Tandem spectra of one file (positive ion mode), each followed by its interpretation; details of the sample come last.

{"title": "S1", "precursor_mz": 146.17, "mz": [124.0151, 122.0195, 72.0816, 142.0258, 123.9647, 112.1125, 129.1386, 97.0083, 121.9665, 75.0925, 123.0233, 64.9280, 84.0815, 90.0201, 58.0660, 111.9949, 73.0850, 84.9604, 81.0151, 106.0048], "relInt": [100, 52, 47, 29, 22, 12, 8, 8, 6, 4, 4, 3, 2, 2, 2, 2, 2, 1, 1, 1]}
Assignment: No confident match or formula. Retention 510 s. Energy setting: 30.

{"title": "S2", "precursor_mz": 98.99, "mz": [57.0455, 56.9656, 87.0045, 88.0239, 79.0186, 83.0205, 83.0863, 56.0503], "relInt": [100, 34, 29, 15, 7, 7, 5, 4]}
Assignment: Unassigned. Retention 510 s. Energy setting: 30.

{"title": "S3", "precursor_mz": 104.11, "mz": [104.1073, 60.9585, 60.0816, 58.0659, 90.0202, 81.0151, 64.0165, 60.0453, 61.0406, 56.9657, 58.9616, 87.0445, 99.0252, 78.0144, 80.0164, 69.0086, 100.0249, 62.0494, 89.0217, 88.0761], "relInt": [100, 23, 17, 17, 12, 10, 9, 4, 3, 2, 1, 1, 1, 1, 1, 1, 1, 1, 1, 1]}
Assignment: No annotation. The spectrum may be mixed. Retention 511 s. Energy setting: 30.

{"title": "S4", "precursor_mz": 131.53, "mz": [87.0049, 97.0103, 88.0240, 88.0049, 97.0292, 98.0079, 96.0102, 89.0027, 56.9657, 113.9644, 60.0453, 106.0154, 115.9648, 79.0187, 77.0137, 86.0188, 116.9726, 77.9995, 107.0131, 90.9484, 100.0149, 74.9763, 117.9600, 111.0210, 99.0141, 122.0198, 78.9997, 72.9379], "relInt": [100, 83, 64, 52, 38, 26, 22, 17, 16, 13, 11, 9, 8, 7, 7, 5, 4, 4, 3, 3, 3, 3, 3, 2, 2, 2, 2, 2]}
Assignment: No confident match or formula. Retention 512 s. Energy setting: 30.

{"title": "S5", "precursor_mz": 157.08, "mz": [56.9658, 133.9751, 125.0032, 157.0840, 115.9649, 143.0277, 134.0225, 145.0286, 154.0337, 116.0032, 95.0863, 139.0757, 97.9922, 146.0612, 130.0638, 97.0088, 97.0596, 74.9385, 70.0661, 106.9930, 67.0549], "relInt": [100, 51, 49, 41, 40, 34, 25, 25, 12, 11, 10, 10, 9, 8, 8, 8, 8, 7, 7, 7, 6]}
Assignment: By mass alone: 95.0863 C7H11+, 70.0661 C4H8N+, 67.0549 C5H7+. Retention 512 s. Energy setting: 30.

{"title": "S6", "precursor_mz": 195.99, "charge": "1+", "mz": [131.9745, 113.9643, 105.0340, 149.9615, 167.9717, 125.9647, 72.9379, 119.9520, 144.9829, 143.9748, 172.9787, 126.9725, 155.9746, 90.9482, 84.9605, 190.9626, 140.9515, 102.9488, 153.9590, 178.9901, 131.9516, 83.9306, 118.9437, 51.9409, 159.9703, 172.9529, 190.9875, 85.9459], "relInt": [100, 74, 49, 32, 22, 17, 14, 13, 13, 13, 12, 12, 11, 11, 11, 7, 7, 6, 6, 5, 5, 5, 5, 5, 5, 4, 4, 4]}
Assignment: Likely inorganic or metal-containing ion. Retention 513 s. Energy setting: 30.

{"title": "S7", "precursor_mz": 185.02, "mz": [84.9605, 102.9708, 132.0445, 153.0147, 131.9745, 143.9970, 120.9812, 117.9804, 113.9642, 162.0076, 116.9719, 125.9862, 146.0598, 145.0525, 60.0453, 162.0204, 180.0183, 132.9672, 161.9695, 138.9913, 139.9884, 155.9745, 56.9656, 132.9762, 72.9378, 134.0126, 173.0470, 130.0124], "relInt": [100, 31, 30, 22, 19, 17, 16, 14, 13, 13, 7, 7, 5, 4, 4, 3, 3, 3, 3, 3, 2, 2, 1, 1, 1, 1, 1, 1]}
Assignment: Likely inorganic or metal-containing ion. Retention 515 s. Energy setting: 30.

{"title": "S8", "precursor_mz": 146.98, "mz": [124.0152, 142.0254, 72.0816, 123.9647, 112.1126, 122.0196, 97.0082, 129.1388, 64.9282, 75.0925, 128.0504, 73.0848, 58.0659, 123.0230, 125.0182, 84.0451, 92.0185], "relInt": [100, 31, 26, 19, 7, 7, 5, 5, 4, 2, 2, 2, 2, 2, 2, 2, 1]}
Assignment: Unknown. The spectrum may be mixed. Retention 515 s. Energy setting: 30.

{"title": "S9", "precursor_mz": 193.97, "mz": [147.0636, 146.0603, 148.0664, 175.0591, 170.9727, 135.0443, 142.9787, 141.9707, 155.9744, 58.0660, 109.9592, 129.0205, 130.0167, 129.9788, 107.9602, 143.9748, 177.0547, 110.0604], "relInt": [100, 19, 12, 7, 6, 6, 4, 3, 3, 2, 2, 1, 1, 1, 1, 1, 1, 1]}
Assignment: Likely inorganic or metal-containing ion. A better scan would help confirm this. Retention 516 s. Energy setting: 30.

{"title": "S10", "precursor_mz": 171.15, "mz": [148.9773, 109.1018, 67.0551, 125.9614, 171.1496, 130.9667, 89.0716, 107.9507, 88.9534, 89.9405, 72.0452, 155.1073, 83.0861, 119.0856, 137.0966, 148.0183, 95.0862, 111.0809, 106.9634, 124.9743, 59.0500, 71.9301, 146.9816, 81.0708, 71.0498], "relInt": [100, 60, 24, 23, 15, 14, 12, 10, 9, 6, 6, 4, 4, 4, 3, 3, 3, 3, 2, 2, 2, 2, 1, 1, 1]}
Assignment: By mass alone: 109.1018 C8H13+, 89.0716 C3H9N2O+, 72.0452 C3H6NO+, 67.0551 C5H7+. Retention 516 s. Energy setting: 30.

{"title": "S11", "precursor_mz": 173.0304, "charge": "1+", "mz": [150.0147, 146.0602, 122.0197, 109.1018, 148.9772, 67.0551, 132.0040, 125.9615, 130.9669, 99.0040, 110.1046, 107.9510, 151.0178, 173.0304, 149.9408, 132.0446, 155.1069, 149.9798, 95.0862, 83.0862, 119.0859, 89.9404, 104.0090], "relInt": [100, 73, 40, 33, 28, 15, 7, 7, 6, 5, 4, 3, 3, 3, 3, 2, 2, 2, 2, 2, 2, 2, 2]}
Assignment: Unknown. Retention 516 s. Energy setting: 30.

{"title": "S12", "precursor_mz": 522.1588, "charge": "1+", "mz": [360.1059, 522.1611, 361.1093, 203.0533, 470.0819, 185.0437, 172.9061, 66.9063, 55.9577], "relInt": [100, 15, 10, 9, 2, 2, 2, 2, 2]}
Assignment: Unknown. Retention 517 s. Energy setting: 30.

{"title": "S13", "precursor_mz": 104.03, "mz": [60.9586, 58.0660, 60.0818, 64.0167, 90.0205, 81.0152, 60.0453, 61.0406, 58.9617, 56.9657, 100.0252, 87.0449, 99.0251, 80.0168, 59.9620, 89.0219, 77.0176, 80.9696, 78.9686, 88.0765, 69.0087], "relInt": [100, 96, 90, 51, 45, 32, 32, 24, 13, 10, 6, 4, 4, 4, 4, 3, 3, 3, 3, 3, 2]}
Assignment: Not annotated. Retention 517 s. Energy setting: 30.

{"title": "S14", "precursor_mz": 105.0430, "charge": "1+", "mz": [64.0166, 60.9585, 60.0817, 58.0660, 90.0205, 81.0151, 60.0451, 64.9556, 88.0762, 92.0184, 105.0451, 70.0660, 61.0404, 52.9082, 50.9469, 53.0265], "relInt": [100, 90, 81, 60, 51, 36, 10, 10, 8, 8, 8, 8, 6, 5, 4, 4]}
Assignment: By mass alone: 60.0451 C2H6NO+. Retention 518 s. Energy setting: 30.

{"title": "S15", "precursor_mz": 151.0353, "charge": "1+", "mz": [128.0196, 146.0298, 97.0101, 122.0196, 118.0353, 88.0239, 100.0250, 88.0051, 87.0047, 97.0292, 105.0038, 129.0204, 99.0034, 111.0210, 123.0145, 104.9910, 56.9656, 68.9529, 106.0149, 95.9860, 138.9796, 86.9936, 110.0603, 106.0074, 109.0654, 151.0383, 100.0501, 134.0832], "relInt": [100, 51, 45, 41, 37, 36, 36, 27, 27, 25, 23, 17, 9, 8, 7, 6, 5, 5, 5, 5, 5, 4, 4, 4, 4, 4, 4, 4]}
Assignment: Likely magnesium adduct ion: MgC5H7N2O2+. Retention 519 s. Energy setting: 30.

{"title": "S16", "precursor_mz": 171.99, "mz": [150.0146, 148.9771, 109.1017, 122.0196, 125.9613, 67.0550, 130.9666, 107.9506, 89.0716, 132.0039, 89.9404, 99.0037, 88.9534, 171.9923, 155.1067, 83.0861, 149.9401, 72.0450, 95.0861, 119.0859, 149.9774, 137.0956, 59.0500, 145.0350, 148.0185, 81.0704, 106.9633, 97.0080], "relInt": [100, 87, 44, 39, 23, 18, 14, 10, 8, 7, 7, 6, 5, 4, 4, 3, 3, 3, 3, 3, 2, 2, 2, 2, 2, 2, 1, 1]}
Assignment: Likely iron adduct ion: FeC2H9N2O2Na+. Retention 519 s. Energy setting: 30.

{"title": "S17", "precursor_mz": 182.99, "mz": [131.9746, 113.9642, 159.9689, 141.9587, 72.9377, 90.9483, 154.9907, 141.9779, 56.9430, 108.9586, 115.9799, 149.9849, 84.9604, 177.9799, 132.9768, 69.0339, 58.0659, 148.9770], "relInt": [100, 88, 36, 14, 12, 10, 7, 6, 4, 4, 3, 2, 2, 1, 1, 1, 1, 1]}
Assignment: Likely inorganic or metal-containing ion. Retention 520 s. Energy setting: 30.

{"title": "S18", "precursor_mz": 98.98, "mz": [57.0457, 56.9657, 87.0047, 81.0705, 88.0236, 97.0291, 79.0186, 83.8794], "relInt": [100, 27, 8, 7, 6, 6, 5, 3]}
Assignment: Unknown. Retention 521 s. Energy setting: 30.

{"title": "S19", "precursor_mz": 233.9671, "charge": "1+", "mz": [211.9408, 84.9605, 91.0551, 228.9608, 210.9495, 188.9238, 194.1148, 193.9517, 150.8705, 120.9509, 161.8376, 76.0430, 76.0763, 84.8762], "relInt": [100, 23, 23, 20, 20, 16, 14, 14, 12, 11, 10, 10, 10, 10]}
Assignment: Likely inorganic or metal-containing ion. Retention 521 s. Energy setting: 30.

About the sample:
Organism or sample type: Zea mays
Mass spectrometer: Thermo Q Exactive Orbitrap
Method: positive mode
Material: Maize kernel
Time: 16 days after pollination
Treatment: control temperature (normal day / normal night)
This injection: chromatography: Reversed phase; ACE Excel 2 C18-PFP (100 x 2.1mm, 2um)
Project: 2014 Biotron Experiment Metabolites
Repository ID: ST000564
